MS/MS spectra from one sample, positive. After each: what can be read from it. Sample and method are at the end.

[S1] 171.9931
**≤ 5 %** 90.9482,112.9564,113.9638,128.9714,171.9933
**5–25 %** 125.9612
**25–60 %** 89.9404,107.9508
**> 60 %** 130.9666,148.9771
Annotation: Likely inorganic or metal-containing ion. Eluted at 19 s.

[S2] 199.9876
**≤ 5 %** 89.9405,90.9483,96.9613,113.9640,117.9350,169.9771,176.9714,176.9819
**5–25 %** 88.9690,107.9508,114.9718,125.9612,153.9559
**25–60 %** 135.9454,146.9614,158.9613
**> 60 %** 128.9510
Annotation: Likely inorganic or metal-containing ion. Eluted at 20 s.

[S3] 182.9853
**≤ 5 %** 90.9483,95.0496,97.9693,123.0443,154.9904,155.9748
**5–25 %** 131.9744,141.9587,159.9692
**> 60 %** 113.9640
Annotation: Likely inorganic or metal-containing ion. Eluted at 20 s.

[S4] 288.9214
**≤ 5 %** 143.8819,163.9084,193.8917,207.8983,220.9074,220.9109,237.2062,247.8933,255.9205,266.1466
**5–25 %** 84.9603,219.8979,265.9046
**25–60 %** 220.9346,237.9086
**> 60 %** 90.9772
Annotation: Likely inorganic or metal-containing ion. Eluted at 21 s.

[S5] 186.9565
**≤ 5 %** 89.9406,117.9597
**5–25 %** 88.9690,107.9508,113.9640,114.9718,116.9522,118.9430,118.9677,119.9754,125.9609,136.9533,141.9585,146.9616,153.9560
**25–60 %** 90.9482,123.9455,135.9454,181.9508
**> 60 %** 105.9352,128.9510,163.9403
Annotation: Likely inorganic or metal-containing ion. Eluted at 24 s.

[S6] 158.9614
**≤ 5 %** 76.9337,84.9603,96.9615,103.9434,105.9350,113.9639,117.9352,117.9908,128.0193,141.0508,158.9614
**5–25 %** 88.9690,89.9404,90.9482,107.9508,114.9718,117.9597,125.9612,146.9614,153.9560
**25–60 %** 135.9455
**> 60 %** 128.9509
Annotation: Likely inorganic or metal-containing ion. Eluted at 30 s.

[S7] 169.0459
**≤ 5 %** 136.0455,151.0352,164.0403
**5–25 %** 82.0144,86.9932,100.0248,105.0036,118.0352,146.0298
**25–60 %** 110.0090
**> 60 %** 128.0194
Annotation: Likely magnesium adduct ion: MgC5H9N2O3+. Eluted at 31 s.

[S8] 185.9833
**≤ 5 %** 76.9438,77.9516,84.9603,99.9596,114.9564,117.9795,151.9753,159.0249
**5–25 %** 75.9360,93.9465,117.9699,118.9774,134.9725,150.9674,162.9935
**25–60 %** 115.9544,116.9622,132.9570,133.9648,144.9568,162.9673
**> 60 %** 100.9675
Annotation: Likely inorganic or metal-containing ion. Eluted at 31 s.

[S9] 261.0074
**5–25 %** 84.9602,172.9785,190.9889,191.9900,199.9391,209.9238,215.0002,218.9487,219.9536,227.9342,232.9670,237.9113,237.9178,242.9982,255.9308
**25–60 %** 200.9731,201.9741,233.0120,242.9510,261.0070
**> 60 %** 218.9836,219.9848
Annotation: Likely inorganic or metal-containing ion. Eluted at 31 s.

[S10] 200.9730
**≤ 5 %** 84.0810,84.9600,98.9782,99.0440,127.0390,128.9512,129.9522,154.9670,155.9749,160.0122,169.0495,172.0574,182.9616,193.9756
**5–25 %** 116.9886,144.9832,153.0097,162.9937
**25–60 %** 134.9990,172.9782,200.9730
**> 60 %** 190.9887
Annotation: Likely calcium adduct ion: CaC8H3NO3+. Eluted at 31 s.

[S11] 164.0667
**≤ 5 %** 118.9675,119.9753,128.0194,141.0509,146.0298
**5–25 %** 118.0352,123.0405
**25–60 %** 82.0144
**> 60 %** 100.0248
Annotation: Likely magnesium adduct ion: MgC6H10N3O+. Eluted at 32 s.

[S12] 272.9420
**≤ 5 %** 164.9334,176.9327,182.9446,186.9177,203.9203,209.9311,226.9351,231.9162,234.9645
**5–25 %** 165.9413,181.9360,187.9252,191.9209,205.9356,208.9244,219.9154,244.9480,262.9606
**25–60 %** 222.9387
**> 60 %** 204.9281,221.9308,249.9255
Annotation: Likely inorganic or metal-containing ion. Eluted at 32 s.

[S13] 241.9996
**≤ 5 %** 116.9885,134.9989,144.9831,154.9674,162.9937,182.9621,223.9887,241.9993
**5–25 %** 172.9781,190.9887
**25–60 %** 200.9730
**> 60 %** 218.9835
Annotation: Likely inorganic or metal-containing ion. Eluted at 32 s.

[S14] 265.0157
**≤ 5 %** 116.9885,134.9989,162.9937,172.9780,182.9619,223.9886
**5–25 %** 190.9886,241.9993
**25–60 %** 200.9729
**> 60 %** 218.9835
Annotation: Likely metal adduct ion. Eluted at 32 s.

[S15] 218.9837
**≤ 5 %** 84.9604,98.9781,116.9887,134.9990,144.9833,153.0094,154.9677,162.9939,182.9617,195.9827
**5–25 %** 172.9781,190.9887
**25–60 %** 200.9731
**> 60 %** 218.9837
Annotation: Likely inorganic or metal-containing ion. A better scan would help confirm this. Eluted at 32 s.

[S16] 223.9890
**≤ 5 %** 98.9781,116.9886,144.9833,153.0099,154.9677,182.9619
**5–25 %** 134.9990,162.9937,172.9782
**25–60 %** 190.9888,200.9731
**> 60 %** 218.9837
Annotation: Likely metal adduct ion. Eluted at 32 s.

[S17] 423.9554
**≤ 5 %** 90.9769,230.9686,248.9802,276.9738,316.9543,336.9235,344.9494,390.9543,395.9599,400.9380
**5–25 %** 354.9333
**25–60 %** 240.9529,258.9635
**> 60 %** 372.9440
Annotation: Likely inorganic or metal-containing ion. Eluted at 32 s.

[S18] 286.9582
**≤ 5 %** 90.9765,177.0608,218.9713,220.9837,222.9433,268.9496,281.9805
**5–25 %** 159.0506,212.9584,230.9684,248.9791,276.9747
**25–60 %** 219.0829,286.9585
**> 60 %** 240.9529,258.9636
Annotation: Likely inorganic or metal-containing ion. Eluted at 33 s.

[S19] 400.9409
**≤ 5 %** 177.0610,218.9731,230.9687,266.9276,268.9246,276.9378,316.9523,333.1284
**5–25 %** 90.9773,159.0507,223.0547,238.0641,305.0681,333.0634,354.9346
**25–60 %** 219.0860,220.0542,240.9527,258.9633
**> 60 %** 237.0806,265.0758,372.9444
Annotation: Likely inorganic or metal-containing ion. A better scan would help confirm this. Eluted at 33 s.

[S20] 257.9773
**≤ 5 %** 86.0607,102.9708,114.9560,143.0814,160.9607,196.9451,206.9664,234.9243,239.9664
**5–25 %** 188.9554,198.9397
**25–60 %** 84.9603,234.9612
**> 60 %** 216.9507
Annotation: Likely inorganic or metal-containing ion. Eluted at 33 s.

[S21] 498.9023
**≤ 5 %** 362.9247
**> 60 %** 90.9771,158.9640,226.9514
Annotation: Likely salt cluster ion: C7H3O10F6Na6+. Eluted at 33 s.

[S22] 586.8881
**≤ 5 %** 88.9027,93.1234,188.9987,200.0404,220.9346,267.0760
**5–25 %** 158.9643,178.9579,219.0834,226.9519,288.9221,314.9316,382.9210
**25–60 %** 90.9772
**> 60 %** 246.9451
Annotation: Likely inorganic or metal-containing ion. Eluted at 33 s.

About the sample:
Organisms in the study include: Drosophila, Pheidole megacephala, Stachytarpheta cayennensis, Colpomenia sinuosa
Instrument: Q Exactive
Preparation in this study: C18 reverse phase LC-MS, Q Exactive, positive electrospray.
This injection: extract: methanol-water (4:1); latitude and longitude as deposited: 21.64 N, 158.07 W; material: insect; method: C18 reverse phase, positive mode, Q Exactive
Title: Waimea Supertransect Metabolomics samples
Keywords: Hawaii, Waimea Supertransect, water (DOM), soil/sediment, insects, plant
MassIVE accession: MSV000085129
